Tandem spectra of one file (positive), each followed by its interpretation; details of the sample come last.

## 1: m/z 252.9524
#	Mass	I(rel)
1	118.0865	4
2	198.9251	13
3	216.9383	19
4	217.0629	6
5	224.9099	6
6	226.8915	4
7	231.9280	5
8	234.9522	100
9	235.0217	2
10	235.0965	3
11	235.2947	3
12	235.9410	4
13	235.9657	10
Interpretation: Reads as inorganic or metal-containing ion. (p = 0.80). Elutes at 0.8 min.

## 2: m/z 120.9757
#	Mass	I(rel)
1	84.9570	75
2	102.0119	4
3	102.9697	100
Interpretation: Reads as inorganic or metal-containing ion. This scan alone may not settle the call. (p = 0.72). Elutes at 0.8 min.

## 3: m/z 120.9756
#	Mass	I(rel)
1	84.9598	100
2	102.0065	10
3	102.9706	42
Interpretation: Reads as inorganic or metal-containing ion. This scan alone may not settle the call. (p = 0.77). Elutes at 0.8 min.

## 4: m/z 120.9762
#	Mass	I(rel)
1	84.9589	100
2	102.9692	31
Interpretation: Reads as inorganic or metal-containing ion. This scan alone may not settle the call. (p = 0.73). Elutes at 0.9 min.

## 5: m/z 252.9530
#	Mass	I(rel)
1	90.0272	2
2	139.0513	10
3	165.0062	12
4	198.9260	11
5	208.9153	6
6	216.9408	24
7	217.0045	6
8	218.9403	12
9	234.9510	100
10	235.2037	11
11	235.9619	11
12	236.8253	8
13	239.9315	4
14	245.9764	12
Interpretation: Reads as inorganic or metal-containing ion. (p = 0.80). Elutes at 0.9 min.

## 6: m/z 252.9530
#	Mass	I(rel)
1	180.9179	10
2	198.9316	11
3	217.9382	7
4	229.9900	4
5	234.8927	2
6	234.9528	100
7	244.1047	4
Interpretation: Reads as inorganic or metal-containing ion. This scan alone may not settle the call. (p = 0.78). Elutes at 1.0 min.

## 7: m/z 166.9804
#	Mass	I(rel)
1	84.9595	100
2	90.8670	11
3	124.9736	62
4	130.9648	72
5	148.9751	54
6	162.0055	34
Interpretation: Reads as inorganic or metal-containing ion. (p = 0.80). Elutes at 1.1 min.

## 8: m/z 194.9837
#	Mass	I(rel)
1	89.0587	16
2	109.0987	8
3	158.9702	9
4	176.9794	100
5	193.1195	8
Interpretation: Reads as inorganic or metal-containing ion. This scan alone may not settle the call. (p = 0.78). Elutes at 1.2 min.

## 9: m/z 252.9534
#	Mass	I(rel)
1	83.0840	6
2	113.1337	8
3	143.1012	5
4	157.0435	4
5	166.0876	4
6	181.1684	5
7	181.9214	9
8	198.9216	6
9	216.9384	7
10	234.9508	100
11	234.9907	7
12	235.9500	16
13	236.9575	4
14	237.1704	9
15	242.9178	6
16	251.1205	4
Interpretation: Reads as inorganic or metal-containing ion. (p = 0.80). Elutes at 1.2 min.

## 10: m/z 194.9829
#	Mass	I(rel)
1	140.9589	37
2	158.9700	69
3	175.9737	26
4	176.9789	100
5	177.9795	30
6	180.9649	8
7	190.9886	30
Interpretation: Reads as inorganic or metal-containing ion. (p = 0.80). Elutes at 1.2 min.

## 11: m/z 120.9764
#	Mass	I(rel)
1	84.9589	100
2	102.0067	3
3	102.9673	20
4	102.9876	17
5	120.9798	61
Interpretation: Reads as inorganic or metal-containing ion. (p = 0.80). Elutes at 1.2 min.

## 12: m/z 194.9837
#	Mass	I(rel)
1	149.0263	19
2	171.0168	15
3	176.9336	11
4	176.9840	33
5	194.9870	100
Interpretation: Reads as inorganic or metal-containing ion. This scan alone may not settle the call. (p = 0.78). Elutes at 1.2 min.

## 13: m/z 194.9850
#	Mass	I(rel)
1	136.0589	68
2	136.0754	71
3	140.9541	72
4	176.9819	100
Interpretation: Reads as inorganic or metal-containing ion. This scan alone may not settle the call. (p = 0.76). Elutes at 1.4 min.

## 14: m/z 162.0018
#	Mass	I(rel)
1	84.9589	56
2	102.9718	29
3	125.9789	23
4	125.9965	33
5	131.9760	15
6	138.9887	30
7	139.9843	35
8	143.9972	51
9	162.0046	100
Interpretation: Reads as inorganic or metal-containing ion. This scan alone may not settle the call. (p = 0.71). Elutes at 1.5 min.

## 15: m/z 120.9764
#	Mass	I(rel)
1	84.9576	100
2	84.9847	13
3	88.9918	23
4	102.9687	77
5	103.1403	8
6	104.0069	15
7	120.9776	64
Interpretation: Reads as inorganic or metal-containing ion. This scan alone may not settle the call. (p = 0.73). Elutes at 1.5 min.

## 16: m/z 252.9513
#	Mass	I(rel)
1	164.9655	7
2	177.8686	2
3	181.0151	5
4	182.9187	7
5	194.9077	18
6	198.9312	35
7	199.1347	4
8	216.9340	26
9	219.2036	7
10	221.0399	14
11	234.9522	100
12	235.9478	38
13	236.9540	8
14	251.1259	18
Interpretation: Reads as inorganic or metal-containing ion. (p = 0.80). Elutes at 1.7 min.

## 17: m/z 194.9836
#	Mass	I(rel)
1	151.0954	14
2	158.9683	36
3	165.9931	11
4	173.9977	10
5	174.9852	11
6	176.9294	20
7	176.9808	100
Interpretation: Reads as inorganic or metal-containing ion. This scan alone may not settle the call. (p = 0.78). Elutes at 1.7 min.

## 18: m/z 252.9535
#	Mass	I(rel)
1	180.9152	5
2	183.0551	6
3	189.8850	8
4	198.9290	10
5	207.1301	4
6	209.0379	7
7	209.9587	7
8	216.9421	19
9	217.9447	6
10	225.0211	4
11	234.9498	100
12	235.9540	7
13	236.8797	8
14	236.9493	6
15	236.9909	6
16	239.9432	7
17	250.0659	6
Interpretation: Reads as inorganic or metal-containing ion. (p = 0.80). Elutes at 1.8 min.

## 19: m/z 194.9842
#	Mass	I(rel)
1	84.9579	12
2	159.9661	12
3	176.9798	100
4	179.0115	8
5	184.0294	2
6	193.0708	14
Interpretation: Reads as inorganic or metal-containing ion. This scan alone may not settle the call. (p = 0.77). Elutes at 1.9 min.

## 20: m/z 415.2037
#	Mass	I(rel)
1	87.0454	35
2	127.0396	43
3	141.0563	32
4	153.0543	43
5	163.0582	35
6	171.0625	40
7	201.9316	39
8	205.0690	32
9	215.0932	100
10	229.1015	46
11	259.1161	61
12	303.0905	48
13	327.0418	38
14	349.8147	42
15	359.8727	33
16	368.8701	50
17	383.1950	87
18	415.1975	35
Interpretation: Fragments with one fitting formula: 87.0454 C4H7O2+. Elutes at 2.0 min.

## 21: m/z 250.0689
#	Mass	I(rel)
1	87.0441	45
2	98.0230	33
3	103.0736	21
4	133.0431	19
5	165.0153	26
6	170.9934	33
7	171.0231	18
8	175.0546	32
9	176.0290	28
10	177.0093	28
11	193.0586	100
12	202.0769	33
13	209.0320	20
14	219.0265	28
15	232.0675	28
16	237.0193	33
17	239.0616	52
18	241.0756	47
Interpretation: Losses from the precursor: CH5N to 219.0265. Fragments with one fitting formula: 87.0441 C4H7O2+. Elutes at 2.6 min.

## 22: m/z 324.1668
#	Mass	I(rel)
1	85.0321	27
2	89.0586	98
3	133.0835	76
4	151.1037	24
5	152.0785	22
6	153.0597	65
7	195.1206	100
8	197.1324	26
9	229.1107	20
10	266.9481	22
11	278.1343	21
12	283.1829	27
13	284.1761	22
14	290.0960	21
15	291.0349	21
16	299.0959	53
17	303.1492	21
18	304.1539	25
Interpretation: Fragments with one fitting formula: 89.0586 C4H9O2+. Often a marker: 89.0586 (polyethylene glycol unit); isomers are possible. Elutes at 2.8 min.

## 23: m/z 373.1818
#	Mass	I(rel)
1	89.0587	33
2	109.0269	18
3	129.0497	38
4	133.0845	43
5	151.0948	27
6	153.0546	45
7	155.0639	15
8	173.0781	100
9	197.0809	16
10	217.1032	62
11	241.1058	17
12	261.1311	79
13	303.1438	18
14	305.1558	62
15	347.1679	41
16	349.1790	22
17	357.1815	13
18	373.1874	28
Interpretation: Fragments with one fitting formula: 89.0587 C4H9O2+. Often a marker: 89.0587 (polyethylene glycol unit); isomers are possible. Elutes at 2.9 min.

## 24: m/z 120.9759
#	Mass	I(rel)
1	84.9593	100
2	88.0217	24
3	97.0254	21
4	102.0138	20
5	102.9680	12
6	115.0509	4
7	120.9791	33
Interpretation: Reads as inorganic or metal-containing ion. This scan alone may not settle the call. (p = 0.75). Elutes at 4.1 min.

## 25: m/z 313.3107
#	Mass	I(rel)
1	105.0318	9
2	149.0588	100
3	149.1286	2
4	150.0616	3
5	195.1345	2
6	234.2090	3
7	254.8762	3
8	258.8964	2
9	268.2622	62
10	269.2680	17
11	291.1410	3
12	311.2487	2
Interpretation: C20H41O2+; most likely C20H40O2 as [M+H]+. No structure assigned. Elutes at 5.4 min.

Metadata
Organism: Homo sapiens
MS platform: maXis
Preparation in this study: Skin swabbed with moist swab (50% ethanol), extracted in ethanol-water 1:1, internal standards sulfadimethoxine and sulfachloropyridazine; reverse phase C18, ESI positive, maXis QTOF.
Material: facial skin swab
Clinical group: healthy
Method: C18 reverse phase, ESI positive, maXis
Extract: ethanol-water 1:1
Title: Shiseido skin samples
